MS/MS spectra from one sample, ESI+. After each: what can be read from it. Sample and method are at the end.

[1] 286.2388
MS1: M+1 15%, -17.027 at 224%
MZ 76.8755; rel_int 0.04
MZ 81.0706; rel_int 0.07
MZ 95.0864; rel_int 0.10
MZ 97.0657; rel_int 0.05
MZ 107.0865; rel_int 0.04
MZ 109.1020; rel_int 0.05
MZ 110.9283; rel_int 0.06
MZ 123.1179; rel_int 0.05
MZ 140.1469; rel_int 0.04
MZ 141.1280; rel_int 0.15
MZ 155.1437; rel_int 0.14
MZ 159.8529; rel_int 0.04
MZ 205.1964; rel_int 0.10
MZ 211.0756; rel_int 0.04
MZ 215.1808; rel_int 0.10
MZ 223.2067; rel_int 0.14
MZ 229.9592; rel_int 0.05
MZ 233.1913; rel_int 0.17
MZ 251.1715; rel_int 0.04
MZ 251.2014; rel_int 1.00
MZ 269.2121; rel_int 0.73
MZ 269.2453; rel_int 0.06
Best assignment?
Likely formula C16H28O3 ([M+NH4]+, ion C16H32NO3+). Elutes at 412 s. CE 25.

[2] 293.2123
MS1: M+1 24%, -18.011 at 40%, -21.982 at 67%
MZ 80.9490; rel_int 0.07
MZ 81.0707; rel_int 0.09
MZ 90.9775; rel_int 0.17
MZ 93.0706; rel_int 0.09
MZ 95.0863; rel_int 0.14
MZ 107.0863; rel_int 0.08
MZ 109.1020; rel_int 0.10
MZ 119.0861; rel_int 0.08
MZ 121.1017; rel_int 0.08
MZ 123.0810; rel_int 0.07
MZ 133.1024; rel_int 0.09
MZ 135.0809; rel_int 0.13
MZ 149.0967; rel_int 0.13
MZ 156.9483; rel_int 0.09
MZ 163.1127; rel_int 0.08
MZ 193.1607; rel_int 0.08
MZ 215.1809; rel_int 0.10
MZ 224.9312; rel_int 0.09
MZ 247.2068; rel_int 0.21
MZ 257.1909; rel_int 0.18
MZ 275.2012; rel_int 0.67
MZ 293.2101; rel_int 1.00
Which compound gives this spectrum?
Precursor loses 2 H2O to 257.1909, CH2O2 to 247.2068. Fragments with one fitting formula: 133.1024 C10H13+, 121.1017 C9H13+, 119.0861 C9H11+, 109.1020 C8H13+, 107.0863 C8H11+, 95.0863 C7H11+, 93.0706 C7H9+, 81.0707 C6H9+. Elutes at 413 s. CE 25.

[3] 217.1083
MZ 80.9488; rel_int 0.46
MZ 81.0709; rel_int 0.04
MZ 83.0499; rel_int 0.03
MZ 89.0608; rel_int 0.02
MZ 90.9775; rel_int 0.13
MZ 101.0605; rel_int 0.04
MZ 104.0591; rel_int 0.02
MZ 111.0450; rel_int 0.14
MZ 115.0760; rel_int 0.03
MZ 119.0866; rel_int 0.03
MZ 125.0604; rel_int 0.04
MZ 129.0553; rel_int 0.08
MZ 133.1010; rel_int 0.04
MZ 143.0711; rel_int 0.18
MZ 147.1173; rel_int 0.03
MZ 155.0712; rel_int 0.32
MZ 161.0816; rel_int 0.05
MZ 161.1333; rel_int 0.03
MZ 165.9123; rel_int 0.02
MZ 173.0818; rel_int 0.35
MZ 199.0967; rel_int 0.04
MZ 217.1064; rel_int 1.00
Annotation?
Fragments with one fitting formula: 155.0712 C8H11O3+, 111.0450 C6H7O2+, 101.0605 C5H9O2+, 83.0499 C5H7O+, 81.0709 C6H9+. The spectrum may be mixed. Elutes at 413 s. CE 25.

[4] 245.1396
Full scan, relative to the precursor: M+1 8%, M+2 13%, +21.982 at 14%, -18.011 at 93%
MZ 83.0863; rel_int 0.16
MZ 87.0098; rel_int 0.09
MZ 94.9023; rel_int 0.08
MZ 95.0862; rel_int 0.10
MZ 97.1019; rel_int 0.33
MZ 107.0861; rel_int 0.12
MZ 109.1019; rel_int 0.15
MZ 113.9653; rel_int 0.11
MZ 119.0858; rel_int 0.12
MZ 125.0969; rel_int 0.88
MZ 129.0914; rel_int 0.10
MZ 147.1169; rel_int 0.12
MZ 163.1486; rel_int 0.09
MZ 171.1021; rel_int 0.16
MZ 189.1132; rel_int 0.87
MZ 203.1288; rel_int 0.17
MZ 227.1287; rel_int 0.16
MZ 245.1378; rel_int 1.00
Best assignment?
Formula candidates: C12H21O5+ (score 0.92, explains 59%). If right, neutral C12H20O5, [M+H]+. If C12H21O5+: peaks explained: 203.1288 C10H19O4+, 189.1132 C9H17O4+, 171.1021 C9H15O3+, 129.0914 C7H13O2+, 125.0969 C8H13O+, 119.0858 C9H11+, 109.1019 C8H13+, 107.0861 C8H11+, 97.1019 C7H13+, 95.0862 C7H11+, 83.0863 C6H11+. Precursor loses H2O to 227.1287, C2H2O to 203.1288, C6H10O5 to 83.0863. Elutes at 413 s. CE 25.

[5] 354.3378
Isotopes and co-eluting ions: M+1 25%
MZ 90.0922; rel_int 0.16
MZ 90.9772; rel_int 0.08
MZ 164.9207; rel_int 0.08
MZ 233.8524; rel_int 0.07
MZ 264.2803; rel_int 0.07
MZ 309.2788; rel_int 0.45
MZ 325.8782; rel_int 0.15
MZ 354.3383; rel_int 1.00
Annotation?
Composition C22H44NO2+; not identified further. A better scan would help confirm this. Elutes at 413 s. CE 25.

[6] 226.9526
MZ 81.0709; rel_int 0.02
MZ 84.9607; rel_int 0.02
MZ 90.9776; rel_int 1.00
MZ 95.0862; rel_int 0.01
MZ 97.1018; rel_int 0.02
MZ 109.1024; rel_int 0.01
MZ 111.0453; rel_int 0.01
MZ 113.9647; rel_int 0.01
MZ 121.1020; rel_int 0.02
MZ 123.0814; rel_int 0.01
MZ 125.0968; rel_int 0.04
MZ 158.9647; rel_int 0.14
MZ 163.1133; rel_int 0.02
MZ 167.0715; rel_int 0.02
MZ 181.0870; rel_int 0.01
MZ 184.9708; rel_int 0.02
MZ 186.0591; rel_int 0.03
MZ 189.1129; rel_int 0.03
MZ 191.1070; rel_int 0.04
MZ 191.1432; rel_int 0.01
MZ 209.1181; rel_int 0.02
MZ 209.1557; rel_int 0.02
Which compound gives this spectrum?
Likely salt cluster ion: C3HO4F3Na3+. Confidence 0.97. Elutes at 414 s. CE 25.

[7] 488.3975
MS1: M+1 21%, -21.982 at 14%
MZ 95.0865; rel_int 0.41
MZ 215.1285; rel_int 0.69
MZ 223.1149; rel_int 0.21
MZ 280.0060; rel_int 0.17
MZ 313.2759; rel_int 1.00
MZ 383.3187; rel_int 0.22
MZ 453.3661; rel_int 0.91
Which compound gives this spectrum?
Ion formula probably C27H54NO6+. Elutes at 414 s. CE 25.

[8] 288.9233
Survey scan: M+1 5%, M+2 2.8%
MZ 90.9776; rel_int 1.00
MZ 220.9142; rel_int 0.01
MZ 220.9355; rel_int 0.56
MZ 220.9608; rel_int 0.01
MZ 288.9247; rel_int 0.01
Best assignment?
Likely inorganic or metal-containing ion. Confidence 0.65. Elutes at 415 s. CE 25.

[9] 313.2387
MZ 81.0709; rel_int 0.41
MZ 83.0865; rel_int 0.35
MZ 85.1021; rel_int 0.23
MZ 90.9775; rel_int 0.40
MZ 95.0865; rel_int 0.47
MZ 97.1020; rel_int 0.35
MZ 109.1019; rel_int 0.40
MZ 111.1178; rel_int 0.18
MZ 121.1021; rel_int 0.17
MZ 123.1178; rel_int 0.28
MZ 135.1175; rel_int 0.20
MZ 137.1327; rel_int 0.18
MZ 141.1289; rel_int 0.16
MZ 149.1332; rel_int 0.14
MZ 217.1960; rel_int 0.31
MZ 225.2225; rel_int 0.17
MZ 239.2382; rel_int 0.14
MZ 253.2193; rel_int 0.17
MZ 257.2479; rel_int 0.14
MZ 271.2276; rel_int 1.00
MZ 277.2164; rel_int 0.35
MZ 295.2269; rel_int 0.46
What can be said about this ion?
Composition C18H33O4+; not identified further. Confidence 0.98. The spectrum may be mixed. Elutes at 415 s. CE 25.
Peaks:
81.0709 C6H9+
83.0865 C6H11+
85.1021 C6H13+
95.0865 C7H11+
97.1020 C7H13+
109.1019 C8H13+
111.1178 C8H15+
121.1021 C9H13+
123.1178 C9H15+
135.1175 C10H15+
137.1327 C10H17+
141.1289 C9H17O+
149.1332 C11H17+
217.1960 C16H25+ loss of C2H8O4
225.2225 C15H29O+ loss of C3H4O3
239.2382 C16H31O+ loss of C2H2O3
253.2193 C16H29O2+ loss of C2H4O2

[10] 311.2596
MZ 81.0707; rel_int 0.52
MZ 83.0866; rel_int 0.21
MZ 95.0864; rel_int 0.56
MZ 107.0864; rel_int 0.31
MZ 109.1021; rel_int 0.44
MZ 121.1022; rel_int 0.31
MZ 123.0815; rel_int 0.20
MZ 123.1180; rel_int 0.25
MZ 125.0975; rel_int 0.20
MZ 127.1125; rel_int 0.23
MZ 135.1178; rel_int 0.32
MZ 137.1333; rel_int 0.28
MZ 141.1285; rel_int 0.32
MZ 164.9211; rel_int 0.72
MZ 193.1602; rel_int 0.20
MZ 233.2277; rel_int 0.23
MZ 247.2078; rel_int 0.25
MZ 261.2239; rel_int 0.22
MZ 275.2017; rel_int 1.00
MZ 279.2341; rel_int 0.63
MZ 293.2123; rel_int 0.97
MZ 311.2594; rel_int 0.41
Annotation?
Ion formula probably C19H35O3+. This spectrum alone may not be enough to confirm it. Confidence 0.75. The spectrum may be mixed. Elutes at 415 s. CE 25.
Peaks:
81.0707 C6H9+
83.0866 C6H11+
95.0864 C7H11+
107.0864 C8H11+
109.1021 C8H13+
121.1022 C9H13+
123.0815 C8H11O+
123.1180 C9H15+
125.0975 C8H13O+
127.1125 C8H15O+
135.1178 C10H15+
137.1333 C10H17+
141.1285 C9H17O+
193.1602 C13H21O+
233.2277 C17H29+ loss of C2H6O3
247.2078 C17H27O+ loss of C2H8O2
261.2239 C18H29O+ loss of CH6O2
279.2341 C18H31O2+ loss of CH4O
311.2594 C19H35O3+ precursor

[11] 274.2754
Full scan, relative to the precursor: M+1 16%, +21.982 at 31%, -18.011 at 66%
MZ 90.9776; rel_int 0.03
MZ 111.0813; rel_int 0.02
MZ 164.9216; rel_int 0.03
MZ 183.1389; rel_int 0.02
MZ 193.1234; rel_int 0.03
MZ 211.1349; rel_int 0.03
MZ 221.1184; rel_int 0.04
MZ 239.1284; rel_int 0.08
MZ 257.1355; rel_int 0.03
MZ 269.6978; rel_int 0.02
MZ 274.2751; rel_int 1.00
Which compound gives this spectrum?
Ion formula probably C16H36NO2+. Elutes at 415 s. CE 25.

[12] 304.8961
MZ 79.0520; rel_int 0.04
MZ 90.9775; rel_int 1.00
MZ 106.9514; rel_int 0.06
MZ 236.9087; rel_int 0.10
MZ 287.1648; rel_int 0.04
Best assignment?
Likely inorganic or metal-containing ion. A better scan would help confirm this. Confidence 0.78. Elutes at 416 s. CE 25.

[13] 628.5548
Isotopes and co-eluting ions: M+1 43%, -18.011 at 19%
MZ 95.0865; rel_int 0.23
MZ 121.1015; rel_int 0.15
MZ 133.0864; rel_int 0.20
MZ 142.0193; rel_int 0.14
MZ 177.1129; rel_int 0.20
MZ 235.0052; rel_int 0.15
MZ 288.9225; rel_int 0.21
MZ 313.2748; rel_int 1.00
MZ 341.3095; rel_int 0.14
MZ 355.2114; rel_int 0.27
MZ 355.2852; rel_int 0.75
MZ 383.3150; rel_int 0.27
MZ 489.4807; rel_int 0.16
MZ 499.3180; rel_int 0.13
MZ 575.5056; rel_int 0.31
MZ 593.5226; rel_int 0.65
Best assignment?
Composition C37H74NO6+; not identified further. Elutes at 416 s. CE 25.

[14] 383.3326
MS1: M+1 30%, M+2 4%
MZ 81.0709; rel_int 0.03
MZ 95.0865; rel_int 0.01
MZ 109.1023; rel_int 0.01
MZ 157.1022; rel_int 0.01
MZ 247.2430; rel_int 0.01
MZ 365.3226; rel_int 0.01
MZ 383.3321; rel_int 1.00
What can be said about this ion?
Tentatively 3,5-cholestadien-7-one, CC(C)CCCC(C)C1CCC2C3C(=O)C=C4C=CCCC4(C)C3CCC12C (C27H42O, [M+H]+). Likely class: Steroids and steroid derivatives. Confidence 0.51. Elutes at 416 s. CE 25.
Candidates, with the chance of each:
3,5-cholestadien-7-one, CC(C)CCCC(C)C1CCC2C3C(=O)C=C4C=CCCC4(C)C3CCC12C as [M+H]+ (51%)
CC(C)CCCC(C)C1CCC2C3=CC=C4CC(=O)CCC4(C)C3CCC21C as [M+H]+ (13%)
7-Oxocholesterol, CC(C)CCCC(C)C1CCC2C3C(=O)C=C4CC(O)CCC4(C)C3CCC12C as [M+H-H2O]+ (4%)
CC(C)CCCC(C)C1CCC2C3C(C=O)=C4C=CCCC4(C)C3CCC12C as [M+H]+ (4%)
none of these (28%)
Peaks:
81.0709 C6H9+
95.0865 C7H11+
109.1023 C8H13+
157.1022 C12H13+
365.3226 C27H41+ loss of H2O
383.3321 C27H43O+ precursor

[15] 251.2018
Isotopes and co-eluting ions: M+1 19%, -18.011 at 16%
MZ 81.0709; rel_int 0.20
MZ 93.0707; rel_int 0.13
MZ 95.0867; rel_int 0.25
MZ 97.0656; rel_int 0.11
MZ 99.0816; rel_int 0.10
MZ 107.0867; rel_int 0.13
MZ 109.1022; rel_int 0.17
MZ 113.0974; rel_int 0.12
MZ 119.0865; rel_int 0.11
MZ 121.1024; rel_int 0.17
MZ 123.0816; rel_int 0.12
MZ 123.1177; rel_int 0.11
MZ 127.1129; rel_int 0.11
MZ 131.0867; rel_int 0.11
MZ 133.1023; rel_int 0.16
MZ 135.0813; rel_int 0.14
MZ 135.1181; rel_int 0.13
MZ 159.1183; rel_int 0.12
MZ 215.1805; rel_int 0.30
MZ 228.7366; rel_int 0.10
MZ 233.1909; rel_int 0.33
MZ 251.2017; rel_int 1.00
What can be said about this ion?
Composition C16H27O2+; not identified further. Confidence 1.00. Elutes at 416 s. CE 25.
Peaks:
81.0709 C6H9+
93.0707 C7H9+
95.0867 C7H11+
97.0656 C6H9O+
99.0816 C6H11O+
107.0867 C8H11+
109.1022 C8H13+
113.0974 C7H13O+
119.0865 C9H11+
121.1024 C9H13+
123.0816 C8H11O+
123.1177 C9H15+
127.1129 C8H15O+
131.0867 C10H11+
133.1023 C10H13+
135.0813 C9H11O+
135.1181 C10H15+
215.1805 C16H23+ loss of 2 H2O
251.2017 C16H27O2+ precursor

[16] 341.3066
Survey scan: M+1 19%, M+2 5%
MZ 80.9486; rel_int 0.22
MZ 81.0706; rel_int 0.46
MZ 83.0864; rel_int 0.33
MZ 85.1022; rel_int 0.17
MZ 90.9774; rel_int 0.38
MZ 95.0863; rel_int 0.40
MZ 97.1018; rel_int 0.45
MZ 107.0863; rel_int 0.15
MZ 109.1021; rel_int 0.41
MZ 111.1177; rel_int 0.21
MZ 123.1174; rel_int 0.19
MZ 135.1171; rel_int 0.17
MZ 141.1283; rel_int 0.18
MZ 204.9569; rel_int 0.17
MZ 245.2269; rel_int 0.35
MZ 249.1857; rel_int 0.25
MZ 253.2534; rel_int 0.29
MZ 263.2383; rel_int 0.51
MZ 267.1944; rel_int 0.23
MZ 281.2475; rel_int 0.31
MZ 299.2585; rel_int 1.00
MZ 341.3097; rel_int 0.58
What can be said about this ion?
Likely formula C21H40O3 ([M+H]+, ion C21H41O3+). Confidence 0.81. Elutes at 416 s. CE 25.
Peaks:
81.0706 C6H9+
83.0864 C6H11+
85.1022 C6H13+
95.0863 C7H11+
97.1018 C7H13+
107.0863 C8H11+
109.1021 C8H13+
111.1177 C8H15+
123.1174 C9H15+
135.1171 C10H15+
141.1283 C9H17O+
263.2383 C18H31O+ loss of C3H10O2
341.3097 C21H41O3+ precursor

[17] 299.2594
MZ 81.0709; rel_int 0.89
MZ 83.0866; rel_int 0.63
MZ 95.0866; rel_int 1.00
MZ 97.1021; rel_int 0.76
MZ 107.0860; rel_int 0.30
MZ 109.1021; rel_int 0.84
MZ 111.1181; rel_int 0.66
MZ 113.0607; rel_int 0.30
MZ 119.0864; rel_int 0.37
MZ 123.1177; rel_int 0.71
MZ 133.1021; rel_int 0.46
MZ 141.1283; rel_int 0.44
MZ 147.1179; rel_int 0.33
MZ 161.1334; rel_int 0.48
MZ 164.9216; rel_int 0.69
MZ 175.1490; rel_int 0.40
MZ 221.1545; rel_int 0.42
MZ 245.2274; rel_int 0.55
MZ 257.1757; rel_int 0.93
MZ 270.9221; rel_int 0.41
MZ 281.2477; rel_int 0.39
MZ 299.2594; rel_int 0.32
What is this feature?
Likely formula C18H34O3 ([M+H]+, ion C18H35O3+). Confidence 0.84. The spectrum may be mixed. Elutes at 417 s. CE 25.
Peaks:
81.0709 C6H9+
83.0866 C6H11+
95.0866 C7H11+
97.1021 C7H13+
107.0860 C8H11+
109.1021 C8H13+
111.1181 C8H15+
113.0607 C6H9O2+
119.0864 C9H11+
123.1177 C9H15+
133.1021 C10H13+
141.1283 C9H17O+
147.1179 C11H15+
161.1334 C12H17+
245.2274 C18H29+ loss of 3 H2O
299.2594 C18H35O3+ precursor

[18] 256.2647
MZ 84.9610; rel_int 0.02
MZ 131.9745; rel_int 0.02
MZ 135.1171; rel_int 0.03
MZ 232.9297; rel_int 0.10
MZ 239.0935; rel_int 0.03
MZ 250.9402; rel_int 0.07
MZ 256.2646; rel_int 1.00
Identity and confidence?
Composition C16H34NO+; not identified further. A better scan would help confirm this. The spectrum may be mixed. Elutes at 417 s. CE 25.

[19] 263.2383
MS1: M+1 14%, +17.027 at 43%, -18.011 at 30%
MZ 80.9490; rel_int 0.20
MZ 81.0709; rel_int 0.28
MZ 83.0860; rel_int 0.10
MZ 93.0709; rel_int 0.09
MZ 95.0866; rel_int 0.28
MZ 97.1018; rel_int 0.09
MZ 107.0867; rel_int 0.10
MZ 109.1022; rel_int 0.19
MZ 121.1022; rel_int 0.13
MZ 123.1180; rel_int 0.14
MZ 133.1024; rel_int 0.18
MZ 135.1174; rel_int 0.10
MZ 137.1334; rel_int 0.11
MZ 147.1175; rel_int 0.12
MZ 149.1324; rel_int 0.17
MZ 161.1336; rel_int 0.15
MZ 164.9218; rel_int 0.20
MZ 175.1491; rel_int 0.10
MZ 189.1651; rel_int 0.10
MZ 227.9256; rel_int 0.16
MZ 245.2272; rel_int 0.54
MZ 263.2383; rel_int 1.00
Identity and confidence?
Composition C18H31O+; not identified further. Confidence 1.00. Elutes at 417 s. CE 25.
Peaks:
81.0709 C6H9+
83.0860 C6H11+
93.0709 C7H9+
95.0866 C7H11+
97.1018 C7H13+
107.0867 C8H11+
109.1022 C8H13+
121.1022 C9H13+
123.1180 C9H15+
133.1024 C10H13+
135.1174 C10H15+
137.1334 C10H17+
147.1175 C11H15+
161.1336 C12H17+
175.1491 C13H19+ loss of C5H12O
189.1651 C14H21+ loss of C4H10O
263.2383 C18H31O+ precursor

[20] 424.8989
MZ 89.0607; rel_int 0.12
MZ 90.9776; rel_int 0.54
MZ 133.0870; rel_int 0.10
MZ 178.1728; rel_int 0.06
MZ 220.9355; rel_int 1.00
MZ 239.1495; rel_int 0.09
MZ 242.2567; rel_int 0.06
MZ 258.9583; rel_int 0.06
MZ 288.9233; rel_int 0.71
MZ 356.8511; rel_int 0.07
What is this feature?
Fragments with one fitting formula: 133.0870 C6H13O3+, 89.0607 C4H9O2+. Elutes at 417 s. CE 25.

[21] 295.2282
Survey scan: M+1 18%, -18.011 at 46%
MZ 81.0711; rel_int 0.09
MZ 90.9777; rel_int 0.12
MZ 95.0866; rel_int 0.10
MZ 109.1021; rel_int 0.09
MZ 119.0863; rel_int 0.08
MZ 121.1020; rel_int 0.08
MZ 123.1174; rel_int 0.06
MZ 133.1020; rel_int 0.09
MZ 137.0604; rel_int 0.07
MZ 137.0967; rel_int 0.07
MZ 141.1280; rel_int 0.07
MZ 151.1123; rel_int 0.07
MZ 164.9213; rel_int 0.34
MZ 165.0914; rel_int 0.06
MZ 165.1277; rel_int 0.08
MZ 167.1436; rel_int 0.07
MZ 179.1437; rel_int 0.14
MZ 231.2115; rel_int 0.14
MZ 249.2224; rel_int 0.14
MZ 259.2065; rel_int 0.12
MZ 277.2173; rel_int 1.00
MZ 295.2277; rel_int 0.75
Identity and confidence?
Composition C18H31O3+; not identified further. Elutes at 417 s. CE 25.

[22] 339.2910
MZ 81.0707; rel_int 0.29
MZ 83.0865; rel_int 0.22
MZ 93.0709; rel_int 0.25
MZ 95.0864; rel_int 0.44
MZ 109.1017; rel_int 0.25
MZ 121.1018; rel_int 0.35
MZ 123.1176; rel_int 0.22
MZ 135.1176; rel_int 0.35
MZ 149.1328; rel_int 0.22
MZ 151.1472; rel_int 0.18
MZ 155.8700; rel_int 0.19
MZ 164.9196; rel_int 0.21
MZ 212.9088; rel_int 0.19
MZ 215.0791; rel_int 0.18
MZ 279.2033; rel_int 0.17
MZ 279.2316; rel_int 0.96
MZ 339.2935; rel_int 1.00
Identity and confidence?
Composition C21H39O3+; not identified further. Confidence 1.00. The spectrum may be mixed. Elutes at 419 s. CE 25.
Peaks:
81.0707 C6H9+
83.0865 C6H11+
93.0709 C7H9+
95.0864 C7H11+
109.1017 C8H13+
121.1018 C9H13+
123.1176 C9H15+
135.1176 C10H15+
149.1328 C11H17+
339.2935 C21H39O3+ precursor

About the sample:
Source: Mus musculus
Instrument: Thermo Q Exactive Plus Orbitrap
This injection: material: liver; time: 16 weeks; treatment: high-fat diet; genotype: LBP overexpression knock-in (LBP KI/KI); method: positive mode, reversed phase C18; chromatography: Reversed phase; ACQUITY UPLC CSH C18 (100 x 2.1mm,1.7um)
Title: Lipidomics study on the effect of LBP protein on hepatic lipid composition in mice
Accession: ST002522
